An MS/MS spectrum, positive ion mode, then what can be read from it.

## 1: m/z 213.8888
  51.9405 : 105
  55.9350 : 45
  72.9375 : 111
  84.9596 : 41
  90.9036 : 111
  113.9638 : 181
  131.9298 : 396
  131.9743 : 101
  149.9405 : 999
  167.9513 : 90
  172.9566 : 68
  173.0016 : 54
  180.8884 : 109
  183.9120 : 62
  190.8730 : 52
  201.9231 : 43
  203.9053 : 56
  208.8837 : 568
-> Reads as inorganic or metal-containing ion. Retention 623 s.

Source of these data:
Species: Homo sapiens
Mass spectrometer: Q Exactive
Study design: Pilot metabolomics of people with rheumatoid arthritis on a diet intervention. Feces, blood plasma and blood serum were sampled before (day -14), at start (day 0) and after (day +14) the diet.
Treatment: Rox diet
Material: blood serum
Time: 14 days before diet
Clinical group: rheumatoid arthritis
Study: Pilot Data - Human Rheumatoid arthritis
Keywords: blood serum, blood plasma, fecal, human, metabolomics
